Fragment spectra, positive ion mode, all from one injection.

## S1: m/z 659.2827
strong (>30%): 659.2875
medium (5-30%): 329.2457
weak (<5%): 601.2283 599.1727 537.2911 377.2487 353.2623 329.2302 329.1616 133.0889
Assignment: [M+Na]+ of C33H50O8P2; best candidate, uncertain: CC(C)(C)c1ccc(OP2(=O)OCC3(CO2)COP(=O)(Oc2ccc(C(C)(C)C)cc2C(C)(C)C)OC3)c(C(C)(C)C)c1. Another ion of the same compound would help confirm this. (p = 0.55). Elutes at 2.7 min.
Fragment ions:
- m/z 659.2875 C33H50NaO8P2+ precursor
- m/z 537.2911 C29H47O5P2+ (C4H3NaO3 lost)

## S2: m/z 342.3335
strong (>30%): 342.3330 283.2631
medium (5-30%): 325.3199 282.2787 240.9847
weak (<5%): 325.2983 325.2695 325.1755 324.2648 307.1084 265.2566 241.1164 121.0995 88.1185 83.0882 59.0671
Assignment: Candidate ion formulas, none certain: C21H44NO2+ (34% of fragment height). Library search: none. Elutes at 2.7 min.

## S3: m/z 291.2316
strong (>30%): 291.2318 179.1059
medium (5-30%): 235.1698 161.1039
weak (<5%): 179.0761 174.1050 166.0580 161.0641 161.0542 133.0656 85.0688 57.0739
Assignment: Mass differences fit C4H8 to 235.1698. Candidate ion formulas, none certain: C19H31O2+ (48% of fragment height). The first would be C19H30O2 as [M+H]+. Assuming C19H31O2+: fragments: 235.1698 C15H23O2+, 179.1059 C11H15O2+, 133.0656 C9H9O+. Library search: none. Elutes at 2.0 min.

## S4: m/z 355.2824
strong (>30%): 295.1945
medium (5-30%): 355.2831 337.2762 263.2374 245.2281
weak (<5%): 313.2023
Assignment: Best ion formula, uncertain: C21H39O4+. A better scan would help confirm this. Some main peaks are unassigned, so the spectrum may be mixed. Elutes at 2.3 min.

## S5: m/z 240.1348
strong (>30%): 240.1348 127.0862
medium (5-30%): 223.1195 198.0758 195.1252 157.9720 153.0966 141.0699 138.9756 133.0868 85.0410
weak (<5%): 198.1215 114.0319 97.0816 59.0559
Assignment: Fragments with one fitting formula: 133.0868 C6H13O3+. No confident formula. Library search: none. Elutes at 2.3 min.

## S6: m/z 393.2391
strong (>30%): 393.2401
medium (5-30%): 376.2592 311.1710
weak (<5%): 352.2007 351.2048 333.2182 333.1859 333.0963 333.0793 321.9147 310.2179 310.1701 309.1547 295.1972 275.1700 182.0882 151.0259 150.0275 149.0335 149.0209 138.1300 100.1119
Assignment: Mass differences fit C2H4O2 to 333.2182. Fragments with one fitting formula: 100.1119 C6H14N+. No confident formula. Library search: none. Elutes at 2.2 min.

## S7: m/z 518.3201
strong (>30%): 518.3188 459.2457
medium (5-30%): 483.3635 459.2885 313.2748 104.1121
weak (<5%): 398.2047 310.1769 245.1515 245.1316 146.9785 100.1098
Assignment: C24H50NNaO7P+; most likely C24H50NO7P as [M+Na]+. No structure assigned. Class: Glycerophospholipids. (p = 0.95). Elutes at 2.2 min.
Fragment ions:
- m/z 518.3188 C24H50NNaO7P+ precursor
- m/z 459.2885 C24H44O6P+ (H6NNaO lost)
- m/z 459.2457 C21H41NaO7P+ (C3H9N lost)
- m/z 313.2748 C19H37O3+
- m/z 310.1769 C13H29NO5P+

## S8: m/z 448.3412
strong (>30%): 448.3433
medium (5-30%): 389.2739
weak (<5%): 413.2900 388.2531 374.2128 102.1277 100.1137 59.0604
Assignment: Fragments with one fitting formula: 102.1277 C6H16N+, 59.0604 C2H7N2+. No confident formula. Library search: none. Elutes at 2.1 min.

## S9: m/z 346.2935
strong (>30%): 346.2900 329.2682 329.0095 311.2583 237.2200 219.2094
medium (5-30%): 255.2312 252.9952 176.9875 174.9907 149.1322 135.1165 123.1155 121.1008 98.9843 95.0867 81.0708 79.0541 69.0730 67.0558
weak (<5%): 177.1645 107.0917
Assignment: C19H40NO4+; most likely C19H36O4 as [M+NH4]+. No structure assigned. Class: Glycerolipids. (p = 0.96). Elutes at 2.0 min.
Fragment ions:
- m/z 329.2682 C19H37O4+ (NH3 lost)
- m/z 311.2583 C19H35O3+ (H2O + NH3 lost)
- m/z 255.2312 C16H31O2+ (C3H9NO2 lost)
- m/z 237.2200 C16H29O+ (C3H11NO3 lost)
- m/z 219.2094 C16H27+ (C3H13NO4 lost)
- m/z 177.1645 C13H21+ (C6H19NO4 lost)
- m/z 149.1322 C11H17+ (C8H23NO4 lost)
- m/z 135.1165 C10H15+
- m/z 121.1008 C9H13+
- m/z 81.0708 C6H9+
- m/z 79.0541 C6H7+

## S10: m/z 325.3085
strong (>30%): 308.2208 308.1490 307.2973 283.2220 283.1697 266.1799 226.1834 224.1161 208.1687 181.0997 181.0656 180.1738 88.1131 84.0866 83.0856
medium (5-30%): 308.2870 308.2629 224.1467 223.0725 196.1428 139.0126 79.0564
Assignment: Fragments with one fitting formula: 83.0856 C6H11+. No confident formula. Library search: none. Elutes at 2.3 min.

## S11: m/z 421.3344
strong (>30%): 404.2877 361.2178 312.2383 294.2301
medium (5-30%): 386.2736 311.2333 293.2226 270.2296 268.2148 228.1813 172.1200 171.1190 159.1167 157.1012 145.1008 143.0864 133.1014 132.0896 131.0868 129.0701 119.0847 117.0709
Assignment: Fragments with one fitting formula: 159.1167 C12H15+, 157.1012 C12H13+, 145.1008 C11H13+, 143.0864 C11H11+, 133.1014 C10H13+, 129.0701 C10H9+, 119.0847 C9H11+, 117.0709 C9H9+. No confident formula. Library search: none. Elutes at 2.1 min.

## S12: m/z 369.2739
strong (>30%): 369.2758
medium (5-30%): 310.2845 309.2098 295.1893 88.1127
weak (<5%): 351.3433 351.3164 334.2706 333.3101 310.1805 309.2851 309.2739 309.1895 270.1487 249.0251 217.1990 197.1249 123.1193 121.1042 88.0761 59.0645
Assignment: Fragments with one fitting formula: 88.1127 C5H14N+, 88.0761 C4H10NO+. No confident formula. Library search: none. Elutes at 2.7 min.

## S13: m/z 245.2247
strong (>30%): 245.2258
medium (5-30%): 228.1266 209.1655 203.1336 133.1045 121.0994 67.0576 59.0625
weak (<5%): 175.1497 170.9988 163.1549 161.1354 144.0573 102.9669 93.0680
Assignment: The ion is C18H29+. A better scan would help confirm this. Elutes at 2.3 min.

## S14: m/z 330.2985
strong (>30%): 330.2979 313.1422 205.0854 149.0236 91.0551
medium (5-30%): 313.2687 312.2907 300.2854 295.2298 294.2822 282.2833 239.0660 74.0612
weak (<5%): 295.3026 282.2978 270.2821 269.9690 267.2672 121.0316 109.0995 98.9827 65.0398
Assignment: Best ion formula, uncertain: C19H40NO3+. This spectrum alone may not be enough to confirm it. Elutes at 2.2 min.

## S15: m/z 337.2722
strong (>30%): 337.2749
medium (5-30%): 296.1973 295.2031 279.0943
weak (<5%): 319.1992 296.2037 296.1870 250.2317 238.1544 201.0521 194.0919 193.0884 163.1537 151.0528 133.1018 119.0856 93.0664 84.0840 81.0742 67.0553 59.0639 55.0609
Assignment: Fragments with one fitting formula: 133.1018 C10H13+, 119.0856 C9H11+. No confident formula. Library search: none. Elutes at 2.3 min.

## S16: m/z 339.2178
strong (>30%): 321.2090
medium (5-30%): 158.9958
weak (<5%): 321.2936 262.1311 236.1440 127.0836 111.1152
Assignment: Likely metal adduct ion. (p = 0.65). Elutes at 2.4 min.

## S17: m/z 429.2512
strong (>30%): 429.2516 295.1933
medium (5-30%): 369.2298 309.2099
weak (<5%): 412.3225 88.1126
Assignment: Candidate ion formulas, none certain: C20H37N4O4S+ (82% of fragment height). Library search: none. Elutes at 2.6 min.

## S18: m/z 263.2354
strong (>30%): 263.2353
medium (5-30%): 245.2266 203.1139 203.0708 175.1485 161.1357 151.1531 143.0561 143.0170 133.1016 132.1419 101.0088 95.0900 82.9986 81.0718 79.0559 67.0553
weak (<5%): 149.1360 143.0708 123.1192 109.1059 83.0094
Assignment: Best ion formula, uncertain: C18H31O+. Elutes at 2.3 min.

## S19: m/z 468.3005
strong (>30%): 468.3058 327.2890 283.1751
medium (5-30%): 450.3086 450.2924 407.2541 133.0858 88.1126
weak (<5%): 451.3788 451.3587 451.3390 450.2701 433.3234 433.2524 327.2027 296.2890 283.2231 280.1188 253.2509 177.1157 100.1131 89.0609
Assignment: Mass differences fit H2O to 450.2924. Fragments with one fitting formula: 88.1126 C5H14N+. No confident formula. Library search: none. Elutes at 2.0 min.

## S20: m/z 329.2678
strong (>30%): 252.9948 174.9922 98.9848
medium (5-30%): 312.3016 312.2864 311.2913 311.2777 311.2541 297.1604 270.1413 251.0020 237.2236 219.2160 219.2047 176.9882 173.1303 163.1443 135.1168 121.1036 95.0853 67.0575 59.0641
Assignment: Fragments with one fitting formula: 95.0853 C7H11+. No confident formula. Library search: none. Elutes at 2.1 min.

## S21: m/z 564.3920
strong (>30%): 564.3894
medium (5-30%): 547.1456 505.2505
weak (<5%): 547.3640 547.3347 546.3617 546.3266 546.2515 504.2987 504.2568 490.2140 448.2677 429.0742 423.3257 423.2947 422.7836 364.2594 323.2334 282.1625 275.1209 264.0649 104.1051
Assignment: No confident formula. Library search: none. Elutes at 2.3 min.

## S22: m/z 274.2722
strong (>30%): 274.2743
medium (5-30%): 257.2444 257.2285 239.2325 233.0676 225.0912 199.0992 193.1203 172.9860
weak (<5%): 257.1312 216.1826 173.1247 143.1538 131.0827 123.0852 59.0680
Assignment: Best ion formula, uncertain: C16H36NO2+. Elutes at 2.1 min.

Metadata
Sample origin: Mus musculus
Study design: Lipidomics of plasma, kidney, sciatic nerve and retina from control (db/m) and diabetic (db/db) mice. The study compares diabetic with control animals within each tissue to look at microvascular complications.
Run details: genotype: db/db; health: diabetic; enos background: +/+; material: kidney
Project: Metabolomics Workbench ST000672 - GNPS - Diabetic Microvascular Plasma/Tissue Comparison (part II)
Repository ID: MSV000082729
